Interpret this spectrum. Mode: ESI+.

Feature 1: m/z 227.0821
TOP [50-100%]: 227.0815 [C13H11N2O2+ precursor] | HIGH [20-50%]: 181.0761 [C12H9N2+ (loss of CH2O2)] / 154.0650 [C11H8N+ (loss of C2H3NO2)] / 132.0445 [C8H6NO+ (loss of C5H5NO)] | LOW [0-5%]: 86.0973
Assignment: Likely formula C13H10N2O2 ([M+H]+, ion C13H11N2O2+). Elutes at 4.8 min.
Chance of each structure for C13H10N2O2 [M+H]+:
- 2-(9H-pyrido[3,4-b]indol-1-yl)acetic acid, O=C(O)Cc1nccc2c1[nH]c1ccccc12 (in silico): 10%
- not listed: 90%

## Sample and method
Sample origin: Pseudoalteromonas
MS platform: impact II
Run details: extract: Lyophilized; medium: agar; strain: Of7-H1
Dataset: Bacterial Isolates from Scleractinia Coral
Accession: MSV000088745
